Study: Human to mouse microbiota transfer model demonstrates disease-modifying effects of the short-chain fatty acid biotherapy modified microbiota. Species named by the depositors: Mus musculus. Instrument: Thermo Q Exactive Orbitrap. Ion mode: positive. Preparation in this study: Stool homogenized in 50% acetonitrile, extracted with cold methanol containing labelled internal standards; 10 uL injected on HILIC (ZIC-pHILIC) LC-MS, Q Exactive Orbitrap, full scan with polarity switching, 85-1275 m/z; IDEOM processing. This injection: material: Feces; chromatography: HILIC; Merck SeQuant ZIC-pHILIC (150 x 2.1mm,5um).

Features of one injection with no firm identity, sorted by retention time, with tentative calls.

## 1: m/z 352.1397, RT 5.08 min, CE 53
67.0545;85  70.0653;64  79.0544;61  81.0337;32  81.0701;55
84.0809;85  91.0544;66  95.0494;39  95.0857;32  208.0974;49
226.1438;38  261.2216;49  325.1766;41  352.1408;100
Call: Tentative formulas, best first: C17H22NO7+, score 0.92. If right, neutral C17H21NO7, [M+H]+. Under C17H22NO7+: assigned ions: 208.0974 C11H14NO3+, 95.0857 C7H11+, 95.0494 C6H7O+, 91.0544 C7H7+, 84.0809 C5H10N+, 81.0701 C6H9+, 81.0337 C5H5O+, 79.0544 C6H7+, 70.0653 C4H8N+, 67.0545 C5H7+. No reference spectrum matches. The spectrum may be mixed.

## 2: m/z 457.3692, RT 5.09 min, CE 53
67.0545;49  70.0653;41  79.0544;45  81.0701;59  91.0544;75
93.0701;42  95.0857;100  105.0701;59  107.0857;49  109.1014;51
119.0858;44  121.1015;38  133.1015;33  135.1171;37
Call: By mass alone: 135.1171 C10H15+, 133.1015 C10H13+, 121.1015 C9H13+, 119.0858 C9H11+, 109.1014 C8H13+, 107.0857 C8H11+, 105.0701 C8H9+, 95.0857 C7H11+, 93.0701 C7H9+, 91.0544 C7H7+, 81.0701 C6H9+, 79.0544 C6H7+, 70.0653 C4H8N+, 67.0545 C5H7+. Formula: undetermined. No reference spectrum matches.

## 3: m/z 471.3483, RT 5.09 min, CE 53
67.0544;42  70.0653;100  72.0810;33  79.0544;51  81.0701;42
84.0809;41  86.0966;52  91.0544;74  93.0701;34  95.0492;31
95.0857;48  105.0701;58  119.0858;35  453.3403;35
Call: By mass alone: 119.0858 C9H11+, 105.0701 C8H9+, 95.0857 C7H11+, 95.0492 C6H7O+, 93.0701 C7H9+, 91.0544 C7H7+, 86.0966 C5H12N+, 84.0809 C5H10N+, 81.0701 C6H9+, 79.0544 C6H7+, 72.0810 C4H10N+, 70.0653 C4H8N+, 67.0544 C5H7+. Formula: undetermined. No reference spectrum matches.

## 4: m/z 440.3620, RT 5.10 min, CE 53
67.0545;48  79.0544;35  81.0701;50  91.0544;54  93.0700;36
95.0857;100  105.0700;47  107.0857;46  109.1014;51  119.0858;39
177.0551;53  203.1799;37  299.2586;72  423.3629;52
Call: By mass alone: 119.0858 C9H11+, 109.1014 C8H13+, 107.0857 C8H11+, 105.0700 C8H9+, 95.0857 C7H11+, 93.0700 C7H9+, 91.0544 C7H7+, 81.0701 C6H9+, 79.0544 C6H7+, 67.0545 C5H7+. Formula: undetermined. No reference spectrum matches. The spectrum may be mixed.

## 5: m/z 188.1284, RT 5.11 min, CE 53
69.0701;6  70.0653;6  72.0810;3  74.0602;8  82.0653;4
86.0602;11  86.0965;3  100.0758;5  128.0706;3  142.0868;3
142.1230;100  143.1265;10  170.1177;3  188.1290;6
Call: Likely 4-methyl-2-(2-oxopropylamino)pentanoic acid, CC(=O)CNC(CC(C)C)C(=O)O or a close isomer (C9H17NO3, [M+H]+). Likely class: Carboxylic acids and derivatives. (p = 0.73).
Fragment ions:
- 69.0701: C5H9+
- 70.0653: C4H8N+
- 74.0602: C3H8NO+
- 82.0653: C5H8N+
- 86.0602: C4H8NO+
- 100.0758: C5H10NO+ loss of C4H8O2
- 142.1230: C8H16NO+ loss of CH2O2
- 188.1290: C9H18NO3+ precursor
Ranked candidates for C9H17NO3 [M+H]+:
- 4-methyl-2-(2-oxopropylamino)pentanoic acid, CC(=O)CNC(CC(C)C)C(=O)O 0.73
- CC(C)CC(NC(C)C=O)C(=O)O 0.06
- other 0.21

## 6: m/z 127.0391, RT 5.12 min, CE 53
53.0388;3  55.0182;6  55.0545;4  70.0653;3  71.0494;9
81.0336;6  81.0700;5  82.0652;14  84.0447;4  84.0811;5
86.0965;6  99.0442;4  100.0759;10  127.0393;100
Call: Neutral losses: CO to 99.0442, CH2O2 to 81.0336, C2H2O3 to 53.0388. By mass alone: 99.0442 C5H7O2+, 81.0336 C5H5O+, 71.0494 C4H7O+, 55.0545 C4H7+, 55.0182 C3H3O+, 53.0388 C4H5+. Formula: undetermined. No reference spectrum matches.

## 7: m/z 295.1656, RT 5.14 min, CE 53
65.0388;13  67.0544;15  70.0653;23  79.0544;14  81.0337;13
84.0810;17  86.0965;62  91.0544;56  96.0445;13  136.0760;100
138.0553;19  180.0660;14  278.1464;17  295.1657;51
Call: C15H23N2O4+; most likely C15H22N2O4 as [M+H]+. No structure assigned. Likely class: Carboxylic acids and derivatives. (p = 0.84).
Fragment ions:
- 65.0388: C5H5+
- 67.0544: C5H7+
- 70.0653: C4H8N+
- 79.0544: C6H7+
- 81.0337: C5H5O+
- 84.0810: C5H10N+
- 86.0965: C5H12N+
- 91.0544: C7H7+
- 96.0445: C5H6NO+
- 136.0760: C8H10NO+
- 138.0553: C7H8NO2+
- 180.0660: C9H10NO3+
- 295.1657: C15H23N2O4+ precursor
Ranked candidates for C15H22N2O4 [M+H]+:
- H-Tyr-Ile-OH, CCC(C)C(NC(=O)C(N)Cc1ccc(O)cc1)C(=O)O 0.07
- H-Leu-Tyr-OH, CC(C)CC(N)C(=O)NC(Cc1ccc(O)cc1)C(=O)O 0.06
- H-Tyr-Leu-OH, CC(C)CC(NC(=O)C(N)Cc1ccc(O)cc1)C(=O)O 0.04
- other 0.83

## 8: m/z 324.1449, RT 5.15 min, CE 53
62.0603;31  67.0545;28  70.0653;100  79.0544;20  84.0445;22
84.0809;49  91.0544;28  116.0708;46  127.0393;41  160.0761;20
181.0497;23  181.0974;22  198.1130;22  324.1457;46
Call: Ion formula probably C16H22NO6+. Another ion of the same compound would help confirm this. (p = 0.89) The spectrum may be mixed.
Fragment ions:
- 62.0603: C2H8NO+
- 67.0545: C5H7+
- 70.0653: C4H8N+
- 79.0544: C6H7+
- 84.0445: C4H6NO+
- 84.0809: C5H10N+
- 91.0544: C7H7+
- 116.0708: C5H10NO2+
- 127.0393: C6H7O3+
- 160.0761: C10H10NO+
- 181.0497: C9H9O4+
- 198.1130: C10H16NO3+
- 324.1457: C16H22NO6+ precursor

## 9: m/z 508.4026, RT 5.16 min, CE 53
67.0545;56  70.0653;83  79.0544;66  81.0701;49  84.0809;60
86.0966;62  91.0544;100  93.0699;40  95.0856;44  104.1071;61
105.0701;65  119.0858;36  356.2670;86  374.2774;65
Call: By mass alone: 119.0858 C9H11+, 105.0701 C8H9+, 104.1071 C5H14NO+, 95.0856 C7H11+, 93.0699 C7H9+, 91.0544 C7H7+, 86.0966 C5H12N+, 84.0809 C5H10N+, 81.0701 C6H9+, 79.0544 C6H7+, 70.0653 C4H8N+, 67.0545 C5H7+. Formula: undetermined. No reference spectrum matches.

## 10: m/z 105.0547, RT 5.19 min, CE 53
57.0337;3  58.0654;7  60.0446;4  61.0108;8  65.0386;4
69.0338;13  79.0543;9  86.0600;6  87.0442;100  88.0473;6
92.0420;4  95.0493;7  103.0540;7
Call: C4H9O3+; most likely C4H8O3 as [M+H]+. No structure assigned. (p = 0.71).
Fragment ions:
- 69.0338: C4H5O+ loss of 2 H2O
- 87.0442: C4H7O2+ loss of H2O
Ranked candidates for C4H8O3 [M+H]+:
- 4-Hydroxybutyric acid, O=C(O)CCCO 0.11
- other 0.89

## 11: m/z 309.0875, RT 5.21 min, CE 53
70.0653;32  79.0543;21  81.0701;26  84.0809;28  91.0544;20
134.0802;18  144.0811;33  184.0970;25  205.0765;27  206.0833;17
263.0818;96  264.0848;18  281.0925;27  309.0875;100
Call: Ion formula probably C17H13N2O4+. (p = 0.86) The spectrum may be mixed.
Fragment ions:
- 79.0543: C6H7+
- 91.0544: C7H7+
- 205.0765: C14H9N2+
- 206.0833: C14H10N2+•
- 263.0818: C16H11N2O2+ loss of CH2O2
- 281.0925: C16H13N2O3+ loss of CO
- 309.0875: C17H13N2O4+ precursor
Ranked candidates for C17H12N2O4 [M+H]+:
- Flazin, O=C(O)c1cc2c([nH]c3ccccc32)c(-c2ccc(CO)o2)n1 0.30
- other 0.70

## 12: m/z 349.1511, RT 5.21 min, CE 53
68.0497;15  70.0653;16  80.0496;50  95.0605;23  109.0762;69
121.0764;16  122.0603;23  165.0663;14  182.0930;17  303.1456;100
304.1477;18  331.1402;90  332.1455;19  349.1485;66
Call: Neutral losses: H2O to 331.1402, CH2O2 to 303.1456. Tentative formulas, best first: C16H21N4O5+, score 0.85. If right, neutral C16H20N4O5, [M+H]+. Under C16H21N4O5+: peaks explained: 331.1402 C16H19N4O4+, 303.1456 C15H19N4O3+, 182.0930 C8H12N3O2+, 165.0663 C8H9N2O2+, 122.0603 C7H8NO+, 121.0764 C7H9N2+, 109.0762 C6H9N2+, 95.0605 C5H7N2+, 80.0496 C5H6N+, 70.0653 C4H8N+, 68.0497 C4H6N+. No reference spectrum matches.

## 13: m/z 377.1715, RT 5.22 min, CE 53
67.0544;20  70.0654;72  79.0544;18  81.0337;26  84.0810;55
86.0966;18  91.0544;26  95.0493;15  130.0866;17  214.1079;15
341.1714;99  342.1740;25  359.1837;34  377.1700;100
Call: By mass alone: 130.0866 C6H12NO2+, 95.0493 C6H7O+, 91.0544 C7H7+, 86.0966 C5H12N+, 84.0810 C5H10N+, 81.0337 C5H5O+, 79.0544 C6H7+, 70.0654 C4H8N+, 67.0544 C5H7+. Formula: undetermined. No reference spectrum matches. The spectrum may be mixed.

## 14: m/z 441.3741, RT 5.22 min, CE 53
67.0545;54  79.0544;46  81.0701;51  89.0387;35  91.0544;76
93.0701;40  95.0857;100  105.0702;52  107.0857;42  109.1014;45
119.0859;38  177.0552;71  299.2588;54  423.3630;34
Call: Neutral losses: H2O to 423.3630. By mass alone: 119.0859 C9H11+, 109.1014 C8H13+, 107.0857 C8H11+, 105.0702 C8H9+, 95.0857 C7H11+, 93.0701 C7H9+, 91.0544 C7H7+, 89.0387 C7H5+, 81.0701 C6H9+, 79.0544 C6H7+, 67.0545 C5H7+. Formula: undetermined. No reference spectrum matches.

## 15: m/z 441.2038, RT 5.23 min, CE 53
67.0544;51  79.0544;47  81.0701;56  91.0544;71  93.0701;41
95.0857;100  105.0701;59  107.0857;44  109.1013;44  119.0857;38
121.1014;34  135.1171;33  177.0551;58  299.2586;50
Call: By mass alone: 135.1171 C10H15+, 121.1014 C9H13+, 119.0857 C9H11+, 109.1013 C8H13+, 107.0857 C8H11+, 105.0701 C8H9+, 95.0857 C7H11+, 93.0701 C7H9+, 91.0544 C7H7+, 81.0701 C6H9+, 79.0544 C6H7+, 67.0544 C5H7+. Tentative formulas, best first: C24H29N2O6+, score 0.10. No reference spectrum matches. The spectrum may be mixed.
